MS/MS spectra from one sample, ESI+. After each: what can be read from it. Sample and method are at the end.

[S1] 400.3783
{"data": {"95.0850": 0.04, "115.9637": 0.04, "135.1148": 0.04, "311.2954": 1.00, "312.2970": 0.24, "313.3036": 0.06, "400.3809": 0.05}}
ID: Ion formula C24H50NO3+; adduct and structure open. This scan alone may not settle the call. It comes off at 8.3 min.

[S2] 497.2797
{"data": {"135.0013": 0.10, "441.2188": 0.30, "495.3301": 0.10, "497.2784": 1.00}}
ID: Tentative composition C32H37N2O3+. This scan alone may not settle the call. It comes off at 8.5 min.

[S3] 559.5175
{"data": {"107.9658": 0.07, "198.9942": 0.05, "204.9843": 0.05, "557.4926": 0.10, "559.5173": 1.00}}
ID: Likely inorganic or metal-containing ion. This scan alone may not settle the call. It comes off at 11.8 min.

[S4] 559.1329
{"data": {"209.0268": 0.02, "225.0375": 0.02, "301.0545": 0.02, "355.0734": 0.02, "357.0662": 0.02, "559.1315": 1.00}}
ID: Likely siloxane background ion. This scan alone may not settle the call. It comes off at 9.0 min.

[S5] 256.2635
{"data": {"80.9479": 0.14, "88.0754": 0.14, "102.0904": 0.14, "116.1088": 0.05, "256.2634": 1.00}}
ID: C16H34NO+; most likely C16H33NO as [M+H]+. No structure assigned. It comes off at 8.3 min.
Annotated peaks: 88.0754 C4H10NO+ (C12H24 lost) | 102.0904 C5H12NO+ (C11H22 lost) | 256.2634 C16H34NO+ precursor
Candidates for C16H33NO [M+H]+, with the chance of each: 0.38 Palmitamide, CCCCCCCCCCCCCCCC(N)=O | 0.62 something else

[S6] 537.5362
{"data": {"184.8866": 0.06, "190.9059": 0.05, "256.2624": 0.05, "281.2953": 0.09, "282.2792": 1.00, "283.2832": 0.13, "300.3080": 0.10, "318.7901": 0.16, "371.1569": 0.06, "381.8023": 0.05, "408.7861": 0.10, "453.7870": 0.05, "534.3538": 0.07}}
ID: Tentatively N-[2-(hexadecanoylamino)ethyl]hexadecanamide, CCCCCCCCCCCCCCCC(=O)NCCNC(=O)CCCCCCCCCCCCCCC or a related isomer (C34H68N2O2, [M+H]+). Likely class: Fatty Acyls. It comes off at 10.7 min.
Annotated peaks: 256.2624 C16H34NO+ | 281.2953 C18H37N2+ | 282.2792 C18H36NO+
Candidates for C34H68N2O2 [M+H]+, with the chance of each: 0.61 N-[2-(hexadecanoylamino)ethyl]hexadecanamide, CCCCCCCCCCCCCCCC(=O)NCCNC(=O)CCCCCCCCCCCCCCC | 0.39 something else

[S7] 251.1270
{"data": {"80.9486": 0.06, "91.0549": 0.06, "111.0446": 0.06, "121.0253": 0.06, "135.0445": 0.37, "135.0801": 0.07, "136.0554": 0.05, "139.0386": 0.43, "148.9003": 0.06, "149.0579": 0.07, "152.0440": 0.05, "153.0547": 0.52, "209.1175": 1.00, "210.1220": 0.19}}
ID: Tentative composition C14H19O4+. The call may need more than this one scan. It comes off at 6.0 min.
Annotated peaks: 111.0446 C6H7O2+ (C8H12O2 lost) | 135.0801 C9H11O+ (C5H8O3 lost) | 139.0386 C7H7O3+ (C7H12O lost) | 153.0547 C8H9O3+ (C6H10O lost) | 209.1175 C12H17O3+ (C2H2O lost)

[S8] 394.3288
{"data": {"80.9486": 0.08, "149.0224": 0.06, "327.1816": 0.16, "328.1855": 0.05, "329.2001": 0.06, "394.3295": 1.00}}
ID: Tentative composition C22H45NNaO3+. Another ion of the same compound would help confirm this. It comes off at 7.4 min.

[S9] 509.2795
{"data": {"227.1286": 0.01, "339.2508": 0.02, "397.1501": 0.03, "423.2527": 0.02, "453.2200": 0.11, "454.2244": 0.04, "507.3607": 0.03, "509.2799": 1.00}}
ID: Tentative composition C29H43NaO4P+. Another ion of the same compound would help confirm this. It comes off at 8.3 min.

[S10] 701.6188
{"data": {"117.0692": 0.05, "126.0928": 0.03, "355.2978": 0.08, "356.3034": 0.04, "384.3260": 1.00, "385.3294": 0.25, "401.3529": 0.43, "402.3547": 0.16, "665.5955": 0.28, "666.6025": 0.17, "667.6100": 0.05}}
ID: Tentative composition C44H81N2O4+. Likely class: Fatty Acyls. It comes off at 9.6 min.
Annotated peaks: 117.0692 C9H9+ | 355.2978 C25H39O+ | 384.3260 C26H42NO+ | 401.3529 C26H45N2O+ | 665.5955 C44H77N2O2+ (2 H2O lost) | 666.6025 C44H78N2O2+•
Candidates for C44H80N2O4 [M+H]+, with the chance of each: 0.28 CCCCCCC(O)CCCCCCCCCCC(=O)NCc1cccc(CNC(=O)CCCCCCCCCCC(O)CCCCCC)c1 | 0.17 CCCCCCC(O)CCCCCCCCCCC(=O)NCc1ccc(CNC(=O)CCCCCCCCCCC(O)CCCCCC)cc1 | 0.03 CCCCCCCC(O)CCCCCCCCCC(=O)NCc1cccc(CNC(=O)CCCCCCCCCC(O)CCCCCCC)c1 | 0.52 something else

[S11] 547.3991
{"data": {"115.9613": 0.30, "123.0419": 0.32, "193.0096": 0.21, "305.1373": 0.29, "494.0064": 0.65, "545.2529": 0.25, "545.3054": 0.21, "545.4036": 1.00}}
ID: Ion formula C33H55O6+; adduct and structure open. This scan alone may not settle the call. Some main peaks are unassigned, so the spectrum may be mixed. It comes off at 11.4 min.

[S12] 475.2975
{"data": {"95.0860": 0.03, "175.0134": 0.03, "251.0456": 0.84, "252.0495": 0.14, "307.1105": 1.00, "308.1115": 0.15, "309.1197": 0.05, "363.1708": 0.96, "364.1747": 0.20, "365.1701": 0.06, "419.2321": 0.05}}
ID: C28H44O4P+; most likely C28H43O4P as [M+H]+. No structure assigned. Likely class: Organic phosphoric acids and derivatives. It comes off at 8.5 min.
Annotated peaks: 251.0456 C12H12O4P+ | 363.1708 C20H28O4P+ (C8H16 lost) | 419.2321 C24H36O4P+ (C4H8 lost)
Candidates for C28H43O4P [M+H]+, with the chance of each: 0.30 bis(2,4-ditert-butylphenyl) hydrogen phosphate, CC(C)(C)c1ccc(OP(=O)(O)Oc2ccc(C(C)(C)C)cc2C(C)(C)C)c(C(C)(C)C)c1 | 0.07 bis(2,6-ditert-butylphenyl) hydrogen phosphate, CC(C)(C)c1cccc(C(C)(C)C)c1OP(=O)(O)Oc1c(C(C)(C)C)cccc1C(C)(C)C | 0.04 CC(C)(C)CC(C)(C)c1ccc(OP(=O)(O)Oc2ccc(C(C)(C)CC(C)(C)C)cc2)cc1 | 0.03 bis(3,5-ditert-butylphenyl) hydrogen phosphate, CC(C)(C)c1cc(OP(=O)(O)Oc2cc(C(C)(C)C)cc(C(C)(C)C)c2)cc(C(C)(C)C)c1 | 0.56 something else

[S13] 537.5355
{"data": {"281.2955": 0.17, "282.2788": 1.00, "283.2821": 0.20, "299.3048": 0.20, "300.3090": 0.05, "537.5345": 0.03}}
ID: Tentatively N-[2-(hexadecanoylamino)ethyl]hexadecanamide, CCCCCCCCCCCCCCCC(=O)NCCNC(=O)CCCCCCCCCCCCCCC or a related isomer (C34H68N2O2, [M+H]+). Likely class: Fatty Acyls. It comes off at 11.9 min.
Annotated peaks: 281.2955 C18H37N2+ | 282.2788 C18H36NO+ | 299.3048 C18H39N2O+ | 537.5345 C34H69N2O2+ precursor
Candidates for C34H68N2O2 [M+H]+, with the chance of each: 0.68 N-[2-(hexadecanoylamino)ethyl]hexadecanamide, CCCCCCCCCCCCCCCC(=O)NCCNC(=O)CCCCCCCCCCCCCCC | 0.32 something else

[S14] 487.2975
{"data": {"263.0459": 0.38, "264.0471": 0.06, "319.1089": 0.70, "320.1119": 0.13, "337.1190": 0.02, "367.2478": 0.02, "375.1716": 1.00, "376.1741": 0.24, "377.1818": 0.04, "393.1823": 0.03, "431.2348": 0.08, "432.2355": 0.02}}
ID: [M+H]+ of C29H43O4P; best candidate, uncertain: CC(C)(C)c1cc2c(c(C(C)(C)C)c1)OP(=O)(O)Oc1c(cc(C(C)(C)C)cc1C(C)(C)C)C2. Likely class: Organic phosphoric acids and derivatives. It comes off at 8.3 min.
Annotated peaks: 263.0459 C13H12O4P+ | 319.1089 C17H20O4P+ (C12H24 lost) | 375.1716 C21H28O4P+ (C8H16 lost) | 431.2348 C25H36O4P+ (C4H8 lost)
Candidates for C29H43O4P [M+H]+, with the chance of each: 0.58 CC(C)(C)c1cc2c(c(C(C)(C)C)c1)OP(=O)(O)Oc1c(cc(C(C)(C)C)cc1C(C)(C)C)C2 | 0.42 something else

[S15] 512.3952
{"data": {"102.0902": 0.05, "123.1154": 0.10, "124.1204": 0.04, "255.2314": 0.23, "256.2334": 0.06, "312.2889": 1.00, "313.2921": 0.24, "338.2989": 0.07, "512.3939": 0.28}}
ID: Tentative composition C29H54NO6+. This scan alone may not settle the call. It comes off at 7.3 min.
Annotated peaks: 102.0902 C5H12NO+ | 123.1154 C9H15+ | 255.2314 C16H31O2+ | 312.2889 C19H38NO2+ | 512.3939 C29H54NO6+ precursor
Candidates for C29H53NO6 [M+H]+, with the chance of each: 0.11 CCCCCCCCCCCCCC(=O)OCCN1C(C)(C)CC(OC(=O)CCC(=O)O)CC1(C)C (in silico) | 0.89 something else

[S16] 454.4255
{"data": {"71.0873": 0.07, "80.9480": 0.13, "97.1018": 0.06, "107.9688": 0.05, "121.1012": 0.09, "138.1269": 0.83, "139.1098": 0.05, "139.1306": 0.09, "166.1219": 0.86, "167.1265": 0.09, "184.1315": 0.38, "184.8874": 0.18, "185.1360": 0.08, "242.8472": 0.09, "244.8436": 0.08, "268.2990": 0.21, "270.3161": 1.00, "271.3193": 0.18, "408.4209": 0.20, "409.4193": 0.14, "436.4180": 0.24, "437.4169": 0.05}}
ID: Precursor loses CH2O2 to 408.4209. By mass alone: 138.1269 C9H16N+, 121.1012 C9H13+. It comes off at 9.8 min.

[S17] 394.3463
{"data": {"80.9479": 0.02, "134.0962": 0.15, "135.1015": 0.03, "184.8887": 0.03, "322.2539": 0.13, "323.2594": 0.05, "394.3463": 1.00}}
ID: Ion formula C28H44N+; adduct and structure open. This scan alone may not settle the call. It comes off at 10.5 min.

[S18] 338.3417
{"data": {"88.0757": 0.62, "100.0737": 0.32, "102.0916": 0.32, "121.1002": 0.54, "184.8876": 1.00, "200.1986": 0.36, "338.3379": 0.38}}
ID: Ion formula C22H44NO+; adduct and structure open. This scan alone may not settle the call. It comes off at 10.3 min.

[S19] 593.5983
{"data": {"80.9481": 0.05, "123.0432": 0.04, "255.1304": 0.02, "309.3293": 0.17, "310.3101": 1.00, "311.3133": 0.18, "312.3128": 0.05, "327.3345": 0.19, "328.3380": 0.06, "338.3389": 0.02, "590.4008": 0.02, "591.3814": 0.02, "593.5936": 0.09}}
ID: Tentatively CCCCCCCCCCCCCCCCCC(=O)NCCNC(=O)CCCCCCCCCCCCCCCCC or a related isomer (C38H76N2O2, [M+H]+). This scan alone may not settle the call. It comes off at 11.7 min.
Annotated peaks: 310.3101 C20H40NO+ | 327.3345 C20H43N2O+ | 593.5936 C38H77N2O2+ precursor
Candidates for C38H76N2O2 [M+H]+, with the chance of each: 0.61 CCCCCCCCCCCCCCCCCC(=O)NCCNC(=O)CCCCCCCCCCCCCCCCC | 0.06 CC(C)CCCCCCCCCCCCCCC(=O)NCCNC(=O)CCCCCCCCCCCCCCC(C)C | 0.33 something else

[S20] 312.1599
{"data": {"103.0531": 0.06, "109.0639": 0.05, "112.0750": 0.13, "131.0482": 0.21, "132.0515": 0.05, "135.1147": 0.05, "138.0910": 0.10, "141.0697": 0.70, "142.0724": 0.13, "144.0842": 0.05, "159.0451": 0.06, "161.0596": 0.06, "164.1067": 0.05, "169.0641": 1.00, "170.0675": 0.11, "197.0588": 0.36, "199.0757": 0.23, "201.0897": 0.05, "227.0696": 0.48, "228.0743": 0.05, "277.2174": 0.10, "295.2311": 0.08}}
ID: Likely Piperettine, O=C(C=CC=CC=Cc1ccc2c(c1)OCO2)N1CCCCC1 (C19H21NO3, [M+H]+). Likely class: Benzodioxoles. It comes off at 6.7 min.
Annotated peaks: 103.0531 C8H7+ | 109.0639 C7H9O+ | 112.0750 C6H10NO+ from *C(=O)N1CCCCC1 | 131.0482 C9H7O+ (C10H15NO2 lost) | 138.0910 C8H12NO+ from *C=CC(=O)N1CCCCC1 | 141.0697 C11H9+ (C8H13NO3 lost) | 161.0596 C10H9O2+ (C9H13NO lost) | 164.1067 C10H14NO+ from *C=CC=CC(=O)N1CCCCC1 | 169.0641 C12H9O+ (C7H13NO2 lost) | 197.0588 C13H9O2+ (C6H13NO lost) | 201.0897 C13H13O2+ from *C=CC=CC=Cc1ccc2c(c1)OCO2 | 227.0696 C14H11O3+ from *C(=O)C=CC=CC=Cc1ccc2c(c1)OCO2
Candidates for C19H21NO3 [M+H]+, with the chance of each: 0.70 Piperettine, O=C(C=CC=CC=Cc1ccc2c(c1)OCO2)N1CCCCC1 | 0.30 something else

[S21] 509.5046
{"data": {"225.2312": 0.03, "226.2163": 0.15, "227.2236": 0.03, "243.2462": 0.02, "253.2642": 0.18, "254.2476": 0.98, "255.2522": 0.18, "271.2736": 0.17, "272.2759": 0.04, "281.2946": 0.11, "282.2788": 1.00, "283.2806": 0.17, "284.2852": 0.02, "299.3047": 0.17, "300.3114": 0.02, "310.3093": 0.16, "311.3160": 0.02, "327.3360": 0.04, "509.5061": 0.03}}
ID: Tentatively N-[2-(tetradecanoylamino)ethyl]hexadecanamide, CCCCCCCCCCCCCCCC(=O)NCCNC(=O)CCCCCCCCCCCCC or a related isomer (C32H64N2O2, [M+H]+). Likely class: Fatty Acyls. It comes off at 11.2 min.
Annotated peaks: 226.2163 C14H28NO+ | 253.2642 C16H33N2+ | 254.2476 C16H32NO+ | 271.2736 C16H35N2O+ | 281.2946 C18H37N2+ | 282.2788 C18H36NO+ | 299.3047 C18H39N2O+ | 310.3093 C20H40NO+ (C12H25NO lost) | 327.3360 C20H43N2O+ (C12H22O lost) | 509.5061 C32H65N2O2+ precursor
Candidates for C32H64N2O2 [M+H]+, with the chance of each: 0.50 N-[2-(tetradecanoylamino)ethyl]hexadecanamide, CCCCCCCCCCCCCCCC(=O)NCCNC(=O)CCCCCCCCCCCCC | 0.50 something else

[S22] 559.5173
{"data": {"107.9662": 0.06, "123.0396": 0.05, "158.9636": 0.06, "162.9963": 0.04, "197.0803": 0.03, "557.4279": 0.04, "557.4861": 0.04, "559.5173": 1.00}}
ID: Likely inorganic or metal-containing ion. This scan alone may not settle the call. It comes off at 12.4 min.

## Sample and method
Source: Homo sapiens
MS platform: maXis
Preparation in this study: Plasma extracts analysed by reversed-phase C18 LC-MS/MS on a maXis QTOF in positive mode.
Sample: method: C18 reversed phase, positive mode, maXis QTOF; material: blood plasma
Study: ONR - Human-Plasma - QTOF
Keywords: human, plasma
